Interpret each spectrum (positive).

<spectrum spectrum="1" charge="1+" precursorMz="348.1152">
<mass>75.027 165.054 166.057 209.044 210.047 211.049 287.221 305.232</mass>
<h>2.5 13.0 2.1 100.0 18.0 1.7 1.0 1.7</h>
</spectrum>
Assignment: No annotation. RT 8.9 min.

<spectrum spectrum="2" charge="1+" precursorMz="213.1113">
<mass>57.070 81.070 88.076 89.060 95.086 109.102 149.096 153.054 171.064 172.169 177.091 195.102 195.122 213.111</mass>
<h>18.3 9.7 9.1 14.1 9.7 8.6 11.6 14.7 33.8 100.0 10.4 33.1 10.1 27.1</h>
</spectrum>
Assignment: Best ion formula, uncertain: C11H17O4+. RT 9.0 min.
Peaks: 213.111 precursor; 195.102 C11H15O3+ (H2O lost); 177.091 C11H13O2+ (2 H2O lost); 171.064 C8H11O4+ (C3H6 lost); 153.054 C8H9O3+ (C3H8O lost); 149.096 C10H13O+ (CH2O2 + H2O lost); 109.102 C8H13+; 95.086 C7H11+; 89.060 C4H9O2+; 81.070 C6H9+; 57.070 C4H9+

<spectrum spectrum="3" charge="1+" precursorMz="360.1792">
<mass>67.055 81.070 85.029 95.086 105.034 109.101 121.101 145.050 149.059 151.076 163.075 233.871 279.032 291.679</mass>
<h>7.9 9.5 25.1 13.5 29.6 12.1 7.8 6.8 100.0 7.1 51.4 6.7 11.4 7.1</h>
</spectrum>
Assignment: Best ion formula, uncertain: C20H26NO5+. RT 9.4 min.
Peaks: 163.075 C10H11O2+; 151.076 C9H11O2+; 149.059 C9H9O2+; 145.050 C6H9O4+; 121.101 C9H13+; 109.101 C8H13+; 105.034 C7H5O+; 95.086 C7H11+; 85.029 C4H5O2+; 81.070 C6H9+; 67.055 C5H7+

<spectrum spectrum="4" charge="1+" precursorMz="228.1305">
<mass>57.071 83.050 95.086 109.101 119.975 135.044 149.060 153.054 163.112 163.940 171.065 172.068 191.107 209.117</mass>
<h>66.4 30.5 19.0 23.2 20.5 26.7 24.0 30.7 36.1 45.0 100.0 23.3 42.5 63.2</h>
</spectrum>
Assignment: Best ion formula, uncertain: C12H19O4+. What was isolated is the M+1 isotope of that ion. RT 9.4 min.

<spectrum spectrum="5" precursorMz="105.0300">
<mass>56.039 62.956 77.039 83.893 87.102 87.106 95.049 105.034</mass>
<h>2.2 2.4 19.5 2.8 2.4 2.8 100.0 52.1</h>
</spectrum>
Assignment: Unassigned. RT 9.4 min.

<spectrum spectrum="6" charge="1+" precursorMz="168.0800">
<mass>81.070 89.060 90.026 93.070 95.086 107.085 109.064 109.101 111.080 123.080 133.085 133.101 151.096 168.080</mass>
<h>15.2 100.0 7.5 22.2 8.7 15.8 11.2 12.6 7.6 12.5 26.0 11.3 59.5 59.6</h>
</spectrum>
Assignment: Fragments with one fitting formula: 95.086 C7H11+, 93.070 C7H9+, 89.060 C4H9O2+. Often a marker: 89.060 (polyethylene glycol unit); isomers are possible. RT 9.9 min.

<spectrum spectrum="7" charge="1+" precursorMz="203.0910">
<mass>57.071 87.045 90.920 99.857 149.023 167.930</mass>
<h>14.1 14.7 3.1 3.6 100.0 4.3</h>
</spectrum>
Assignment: Fragments with one fitting formula: 87.045 C4H7O2+, 57.071 C4H9+. RT 11.8 min.

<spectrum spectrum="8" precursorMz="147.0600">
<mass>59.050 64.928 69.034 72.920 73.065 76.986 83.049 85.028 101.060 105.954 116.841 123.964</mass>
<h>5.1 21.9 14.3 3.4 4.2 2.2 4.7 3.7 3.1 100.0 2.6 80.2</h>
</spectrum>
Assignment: Fragments with one fitting formula: 69.034 C4H5O+, 59.050 C3H7O+. RT 14.0 min.

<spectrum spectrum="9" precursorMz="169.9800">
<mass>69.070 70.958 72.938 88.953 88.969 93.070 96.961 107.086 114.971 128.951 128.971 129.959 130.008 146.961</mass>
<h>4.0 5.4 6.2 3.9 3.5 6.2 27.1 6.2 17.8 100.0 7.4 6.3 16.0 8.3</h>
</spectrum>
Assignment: Reads as inorganic or metal-containing ion. RT 14.6 min.

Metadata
The study covers: Bacteria, Fungi
Instrument: Q Exactive Plus
Preparation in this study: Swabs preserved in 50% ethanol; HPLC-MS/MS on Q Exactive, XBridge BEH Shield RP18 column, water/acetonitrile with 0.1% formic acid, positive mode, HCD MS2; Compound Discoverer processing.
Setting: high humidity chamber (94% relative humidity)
Material: building material coupon swab
Dataset: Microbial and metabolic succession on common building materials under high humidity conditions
